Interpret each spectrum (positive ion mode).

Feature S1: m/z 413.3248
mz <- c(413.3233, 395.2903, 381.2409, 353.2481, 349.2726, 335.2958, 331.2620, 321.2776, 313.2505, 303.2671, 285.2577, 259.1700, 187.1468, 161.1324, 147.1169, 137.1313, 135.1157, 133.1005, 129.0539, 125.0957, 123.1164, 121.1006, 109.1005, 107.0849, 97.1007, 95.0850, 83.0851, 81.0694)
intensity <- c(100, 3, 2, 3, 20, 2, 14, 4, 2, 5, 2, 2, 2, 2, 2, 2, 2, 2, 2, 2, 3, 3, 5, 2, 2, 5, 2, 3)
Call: Formula candidates: C24H45O5+, score 0.82. If right, neutral C24H44O5, [M+H]+. Assuming C24H45O5+: fragment formulas: 349.2726 C22H37O3+, 331.2620 C22H35O2+, 321.2776 C21H37O2+, 313.2505 C22H33O+, 303.2671 C21H35O+, 187.1468 C14H19+, 161.1324 C12H17+, 147.1169 C11H15+, 137.1313 C10H17+, 135.1157 C10H15+, 133.1005 C10H13+, 129.0539 C6H9O3+, 125.0957 C8H13O+, 123.1164 C9H15+, 121.1006 C9H13+, 109.1005 C8H13+, 107.0849 C8H11+, 97.1007 C7H13+, 95.0850 C7H11+, 83.0851 C6H11+, 81.0694 C6H9+. tR 10.8 min.

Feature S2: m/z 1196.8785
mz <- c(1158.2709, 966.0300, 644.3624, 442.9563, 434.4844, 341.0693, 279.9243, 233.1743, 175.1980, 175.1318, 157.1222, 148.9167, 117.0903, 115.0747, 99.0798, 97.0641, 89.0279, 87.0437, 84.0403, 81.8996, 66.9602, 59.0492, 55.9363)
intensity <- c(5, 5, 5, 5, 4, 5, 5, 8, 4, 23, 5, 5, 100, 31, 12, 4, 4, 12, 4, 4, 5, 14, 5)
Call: Likely formula C60H122O21 ([M+NH4]+, ion C60H126NO21+). tR 10.8 min.
Fragment ions: 341.0693 C11H17O12+; 233.1743 C12H25O4+; 175.1318 C9H19O3+; 157.1222 C9H17O2+; 117.0903 C6H13O2+; 115.0747 C6H11O2+; 99.0798 C6H11O+; 97.0641 C6H9O+; 87.0437 C4H7O2+; 59.0492 C3H7O+
Chance of each structure for C60H122O21 [M+NH4]+: CC(O)COC(C)COC(C)COC(C)COC(C)COC(C)COC(C)COC(C)COC(C)COC(C)COC(C)COC(C)COC(C)COC(C)COC(C)COC(C)COC(C)COC(C)COC(C)COC(C)CO (0.48); something else (0.52)

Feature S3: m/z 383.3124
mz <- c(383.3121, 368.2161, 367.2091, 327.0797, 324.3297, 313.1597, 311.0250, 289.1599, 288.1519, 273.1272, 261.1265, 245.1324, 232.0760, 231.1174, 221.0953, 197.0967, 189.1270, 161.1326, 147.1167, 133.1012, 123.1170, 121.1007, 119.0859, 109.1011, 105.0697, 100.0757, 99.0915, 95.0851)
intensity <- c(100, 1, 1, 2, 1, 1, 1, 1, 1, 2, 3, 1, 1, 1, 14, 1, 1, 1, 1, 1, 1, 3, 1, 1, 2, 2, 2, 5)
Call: Tentative composition C21H44NaO4+. May be an in-source fragment. tR 11.2 min.

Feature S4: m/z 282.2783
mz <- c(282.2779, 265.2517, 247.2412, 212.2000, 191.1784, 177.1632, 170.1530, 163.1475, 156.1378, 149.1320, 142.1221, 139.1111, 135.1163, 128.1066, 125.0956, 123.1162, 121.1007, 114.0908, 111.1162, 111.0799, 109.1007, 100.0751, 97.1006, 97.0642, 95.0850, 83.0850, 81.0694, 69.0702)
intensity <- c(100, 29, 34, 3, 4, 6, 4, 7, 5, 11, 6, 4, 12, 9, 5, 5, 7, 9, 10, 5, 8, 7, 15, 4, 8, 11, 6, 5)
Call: A weak lead: FA 18:1 amide, C18H35NO, [M+H]+. tR 10.8 min.
Fragment ions: 282.2779 precursor; 265.2517 C18H33O+ (NH3 lost); 247.2412 C18H31+ (H2O + NH3 lost); 212.2000 C13H26NO+ (C5H10 lost); 170.1530 C10H20NO+; 156.1378 C9H18NO+; 149.1320 C11H17+; 142.1221 C8H16NO+; 139.1111 C9H15O+; 135.1163 C10H15+; 128.1066 C7H14NO+; 125.0956 C8H13O+; 123.1162 C9H15+; 121.1007 C9H13+; 114.0908 C6H12NO+; 111.1162 C8H15+; 111.0799 C7H11O+; 109.1007 C8H13+; 100.0751 C5H10NO+; 97.1006 C7H13+; 97.0642 C6H9O+; 95.0850 C7H11+; 83.0850 C6H11+; 81.0694 C6H9+; 69.0702 C5H9+

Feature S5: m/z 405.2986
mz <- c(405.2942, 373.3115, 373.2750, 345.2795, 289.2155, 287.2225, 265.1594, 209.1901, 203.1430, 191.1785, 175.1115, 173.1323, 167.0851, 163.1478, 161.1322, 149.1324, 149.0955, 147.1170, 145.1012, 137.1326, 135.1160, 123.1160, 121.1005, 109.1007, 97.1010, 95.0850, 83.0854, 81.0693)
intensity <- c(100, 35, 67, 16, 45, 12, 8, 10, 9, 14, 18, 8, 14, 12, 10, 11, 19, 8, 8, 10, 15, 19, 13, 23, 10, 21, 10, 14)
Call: Low-mass fragments fit 173.1323 C13H17+, 163.1478 C12H19+, 161.1322 C12H17+, 149.1324 C11H17+, 149.0955 C10H13O+, 145.1012 C11H13+, 135.1160 C10H15+, 123.1160 C9H15+, 121.1005 C9H13+, 109.1007 C8H13+, 97.1010 C7H13+, 95.0850 C7H11+, 83.0854 C6H11+, 81.0693 C6H9+. tR 11.2 min.

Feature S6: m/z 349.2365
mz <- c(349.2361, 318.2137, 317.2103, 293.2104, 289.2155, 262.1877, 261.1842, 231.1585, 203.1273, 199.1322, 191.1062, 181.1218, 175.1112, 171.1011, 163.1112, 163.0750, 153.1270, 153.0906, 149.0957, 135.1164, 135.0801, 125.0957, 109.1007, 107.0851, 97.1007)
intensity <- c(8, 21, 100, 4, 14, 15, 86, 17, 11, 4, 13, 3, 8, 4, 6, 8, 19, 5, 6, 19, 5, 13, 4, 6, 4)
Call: Likely formula C21H32O4 ([M+H]+, ion C21H33O4+). tR 10.5 min.
Fragment ions: 349.2361 precursor; 317.2103 C20H29O3+ (CH4O lost); 289.2155 C19H29O2+ (C2H4O2 lost); 261.1842 C17H25O2+ (C4H8O2 lost); 231.1585 C12H23O4+; 203.1273 C10H19O4+; 191.1062 C12H15O2+; 175.1112 C12H15O+; 171.1011 C9H15O3+; 163.1112 C11H15O+; 163.0750 C10H11O2+; 153.1270 C10H17O+; 153.0906 C9H13O2+; 149.0957 C10H13O+; 135.1164 C10H15+; 135.0801 C9H11O+; 125.0957 C8H13O+; 107.0851 C8H11+; 97.1007 C7H13+

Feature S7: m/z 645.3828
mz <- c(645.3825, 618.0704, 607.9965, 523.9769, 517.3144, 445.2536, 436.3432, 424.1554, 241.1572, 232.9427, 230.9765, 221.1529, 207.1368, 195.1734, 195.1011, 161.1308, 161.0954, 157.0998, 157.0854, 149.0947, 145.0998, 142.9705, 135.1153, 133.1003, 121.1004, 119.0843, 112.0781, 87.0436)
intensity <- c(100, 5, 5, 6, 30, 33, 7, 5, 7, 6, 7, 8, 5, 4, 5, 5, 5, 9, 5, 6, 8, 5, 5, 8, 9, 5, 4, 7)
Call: Likely formula C33H56O12 ([M+H]+, ion C33H57O12+). This ion alone may not settle the call. tR 10.4 min.
Fragment ions: 645.3825 precursor; 517.3144 C30H45O7+; 424.1554 C17H28O12+•; 241.1572 C17H21O+; 221.1529 C14H21O2+; 207.1368 C13H19O2+; 195.1734 C13H23O+; 195.1011 C11H15O3+; 161.0954 C11H13O+; 157.0998 C12H13+; 157.0854 C8H13O3+; 149.0947 C10H13O+; 145.0998 C11H13+; 135.1153 C10H15+; 133.1003 C10H13+; 121.1004 C9H13+; 119.0843 C9H11+; 87.0436 C4H7O2+

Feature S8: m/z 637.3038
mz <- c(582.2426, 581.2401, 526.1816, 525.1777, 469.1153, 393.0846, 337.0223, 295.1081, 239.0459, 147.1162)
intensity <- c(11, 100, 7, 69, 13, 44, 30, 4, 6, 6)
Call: Tentative composition C33H51O8P2+. tR 10.6 min.
Fragment ions: 581.2401 C29H43O8P2+ (C4H8 lost); 525.1777 C25H35O8P2+; 469.1153 C21H27O8P2+; 393.0846 C15H23O8P2+; 337.0223 C11H15O8P2+; 295.1081 C15H20O4P+; 239.0459 C11H12O4P+; 147.1162 C11H15+
Chance of each structure for C33H50O8P2 [M+H]+: CC(C)(C)c1ccc(OP2(=O)OCC3(CO2)COP(=O)(Oc2ccc(C(C)(C)C)cc2C(C)(C)C)OC3)c(C(C)(C)C)c1 (0.47); something else (0.53)

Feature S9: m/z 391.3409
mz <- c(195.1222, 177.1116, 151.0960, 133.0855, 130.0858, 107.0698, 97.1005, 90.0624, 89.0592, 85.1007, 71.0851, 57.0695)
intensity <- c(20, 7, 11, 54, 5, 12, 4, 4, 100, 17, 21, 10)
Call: Tentatively 2-[2-[2-(2-tetradecoxyethoxy)ethoxy]ethoxy]ethanol, CCCCCCCCCCCCCCOCCOCCOCCOCCO or a related isomer (C22H46O5, [M+H]+). Likely class: Organooxygen compounds. tR 10.9 min.
Fragment ions: 195.1222 C8H19O5+; 151.0960 C6H15O4+; 107.0698 C4H11O3+; 85.1007 C6H13+; 71.0851 C5H11+; 57.0695 C4H9+
Chance of each structure for C22H46O5 [M+H]+: 2-[2-[2-(2-tetradecoxyethoxy)ethoxy]ethoxy]ethanol, CCCCCCCCCCCCCCOCCOCCOCCOCCO (0.64); something else (0.36)

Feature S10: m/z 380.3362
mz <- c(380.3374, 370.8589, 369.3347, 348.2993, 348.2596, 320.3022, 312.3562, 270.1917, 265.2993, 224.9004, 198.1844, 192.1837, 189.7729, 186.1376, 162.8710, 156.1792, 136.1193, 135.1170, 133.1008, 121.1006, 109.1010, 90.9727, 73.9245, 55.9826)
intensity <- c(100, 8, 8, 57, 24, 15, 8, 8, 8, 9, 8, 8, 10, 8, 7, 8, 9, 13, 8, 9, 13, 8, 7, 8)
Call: Composition C20H46NO5+; not identified further. This scan alone may not settle the call. tR 11.0 min.

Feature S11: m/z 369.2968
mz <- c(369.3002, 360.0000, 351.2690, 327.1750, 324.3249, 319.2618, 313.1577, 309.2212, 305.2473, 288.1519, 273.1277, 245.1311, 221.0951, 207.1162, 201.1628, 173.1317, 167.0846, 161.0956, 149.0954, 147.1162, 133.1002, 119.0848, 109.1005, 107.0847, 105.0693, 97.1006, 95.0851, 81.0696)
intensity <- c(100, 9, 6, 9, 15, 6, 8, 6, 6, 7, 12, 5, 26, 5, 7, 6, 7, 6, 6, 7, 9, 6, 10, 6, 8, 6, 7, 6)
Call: Low-mass fragments fit 149.0954 C10H13O+, 147.1162 C11H15+, 133.1002 C10H13+, 119.0848 C9H11+, 109.1005 C8H13+, 107.0847 C8H11+, 105.0693 C8H9+, 97.1006 C7H13+, 95.0851 C7H11+, 81.0696 C6H9+. tR 10.9 min.

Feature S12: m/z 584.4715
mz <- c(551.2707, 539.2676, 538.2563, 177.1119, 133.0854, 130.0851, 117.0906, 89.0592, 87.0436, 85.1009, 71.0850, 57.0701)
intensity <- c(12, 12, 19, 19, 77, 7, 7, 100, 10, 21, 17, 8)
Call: Tentatively CCCCCCCCCCCCCCOCCOCCOCCOCCOCCOCCOCCOCCO or a related isomer (C30H62O9, [M+NH4]+). Likely class: Organooxygen compounds. tR 10.8 min.
Fragment ions: 177.1119 C8H17O4+; 133.0854 C6H13O3+; 117.0906 C6H13O2+; 89.0592 C4H9O2+; 87.0436 C4H7O2+; 85.1009 C6H13+; 71.0850 C5H11+; 57.0701 C4H9+
Chance of each structure for C30H62O9 [M+NH4]+: CCCCCCCCCCCCCCOCCOCCOCCOCCOCCOCCOCCOCCO (0.59); something else (0.41)

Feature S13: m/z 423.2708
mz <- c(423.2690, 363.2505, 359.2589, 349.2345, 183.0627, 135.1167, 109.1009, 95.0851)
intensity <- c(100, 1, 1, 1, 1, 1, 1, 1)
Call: Tentative composition C22H40NaO6+. tR 10.6 min.
Fragment ions: 423.2690 precursor; 363.2505 C22H35O4+ (H5NaO2 lost); 183.0627 C7H12NaO4+; 135.1167 C10H15+; 109.1009 C8H13+; 95.0851 C7H11+

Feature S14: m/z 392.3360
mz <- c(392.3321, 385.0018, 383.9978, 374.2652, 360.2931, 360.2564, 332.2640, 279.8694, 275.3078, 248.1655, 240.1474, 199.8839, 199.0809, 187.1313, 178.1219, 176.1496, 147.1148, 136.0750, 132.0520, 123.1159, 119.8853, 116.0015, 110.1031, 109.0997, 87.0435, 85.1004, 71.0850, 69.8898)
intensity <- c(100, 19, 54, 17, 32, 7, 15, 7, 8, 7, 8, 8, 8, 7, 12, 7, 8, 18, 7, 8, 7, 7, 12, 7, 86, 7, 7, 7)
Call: Low-mass fragments fit 136.0750 C8H10NO+, 123.1159 C9H15+, 87.0435 C4H7O2+, 85.1004 C6H13+, 71.0850 C5H11+. Possible markers: 136.0750 (tyrosine immonium). tR 10.8 min.

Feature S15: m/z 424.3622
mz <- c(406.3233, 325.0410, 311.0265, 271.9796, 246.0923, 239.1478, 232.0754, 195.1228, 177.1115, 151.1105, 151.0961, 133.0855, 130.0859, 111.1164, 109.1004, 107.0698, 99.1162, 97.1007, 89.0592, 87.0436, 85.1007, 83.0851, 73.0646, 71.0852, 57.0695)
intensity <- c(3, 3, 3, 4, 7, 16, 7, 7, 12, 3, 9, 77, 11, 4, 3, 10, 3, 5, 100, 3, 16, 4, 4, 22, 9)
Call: Tentatively Laureth-5, CCCCCCCCCCCCOCCOCCOCCOCCOCCO or a related isomer (C22H46O6, [M+NH4]+). Likely class: Organooxygen compounds. tR 11.1 min.
Fragment ions: 239.1478 C10H23O6+; 195.1228 C8H19O5+; 151.0961 C6H15O4+; 107.0698 C4H11O3+; 97.1007 C7H13+; 85.1007 C6H13+; 71.0852 C5H11+; 57.0695 C4H9+
Chance of each structure for C22H46O6 [M+NH4]+: Laureth-5, CCCCCCCCCCCCOCCOCCOCCOCCOCCO (0.67); CCCCCC(C)CCCCCOCCOCCOCCOCCOCCO (0.07); CCCCCCCCC(C)CCOCCOCCOCCOCCOCCO (0.06); CCCCCCC(C)CCCCOCCOCCOCCOCCOCCO (0.03); something else (0.17)

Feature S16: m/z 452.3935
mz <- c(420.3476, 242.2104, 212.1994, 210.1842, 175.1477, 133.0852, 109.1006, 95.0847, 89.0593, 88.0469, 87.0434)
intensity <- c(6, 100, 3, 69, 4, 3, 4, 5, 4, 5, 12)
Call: Composition C24H54NO6+; not identified further. Likely class: Organooxygen compounds. This scan alone may not settle the call. tR 10.9 min.
Fragment ions: 242.2104 C14H28NO2+; 210.1842 C13H24NO+; 175.1477 C13H19+; 95.0847 C7H11+; 87.0434 C4H7O2+

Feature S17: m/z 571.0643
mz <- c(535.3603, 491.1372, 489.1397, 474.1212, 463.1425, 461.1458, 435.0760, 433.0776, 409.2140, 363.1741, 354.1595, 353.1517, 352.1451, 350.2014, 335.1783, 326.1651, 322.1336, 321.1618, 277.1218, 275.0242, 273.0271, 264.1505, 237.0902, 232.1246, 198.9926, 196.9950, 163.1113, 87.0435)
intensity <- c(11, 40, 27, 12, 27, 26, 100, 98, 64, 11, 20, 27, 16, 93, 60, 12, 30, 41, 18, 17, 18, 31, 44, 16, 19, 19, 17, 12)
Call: Low-mass fragments fit 163.1113 C11H15O+, 87.0435 C4H7O2+. tR 10.9 min.

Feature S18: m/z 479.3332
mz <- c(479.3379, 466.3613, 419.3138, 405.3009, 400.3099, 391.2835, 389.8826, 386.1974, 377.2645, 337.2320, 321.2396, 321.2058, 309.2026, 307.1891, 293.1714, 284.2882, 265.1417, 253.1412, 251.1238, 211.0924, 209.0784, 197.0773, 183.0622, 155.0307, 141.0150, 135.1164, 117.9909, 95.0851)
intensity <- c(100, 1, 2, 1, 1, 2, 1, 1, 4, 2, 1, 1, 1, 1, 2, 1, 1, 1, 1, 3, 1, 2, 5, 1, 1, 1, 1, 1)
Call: Low-mass fragments fit 135.1164 C10H15+, 95.0851 C7H11+. tR 11.3 min.

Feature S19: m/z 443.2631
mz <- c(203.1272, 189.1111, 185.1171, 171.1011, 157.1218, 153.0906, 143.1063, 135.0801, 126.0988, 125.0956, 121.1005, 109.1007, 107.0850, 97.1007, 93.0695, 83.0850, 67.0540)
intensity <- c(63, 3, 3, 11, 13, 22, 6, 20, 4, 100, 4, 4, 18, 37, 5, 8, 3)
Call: Likely formula C23H38O8 ([M+H]+, ion C23H39O8+). tR 10.4 min.
Fragment ions: 203.1272 C10H19O4+; 171.1011 C9H15O3+; 157.1218 C9H17O2+; 153.0906 C9H13O2+; 143.1063 C8H15O2+; 135.0801 C9H11O+; 125.0956 C8H13O+; 107.0850 C8H11+; 97.1007 C7H13+; 93.0695 C7H9+; 83.0850 C6H11+

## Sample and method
Mass spectrometer: Q Exactive
Run type: standard
Title: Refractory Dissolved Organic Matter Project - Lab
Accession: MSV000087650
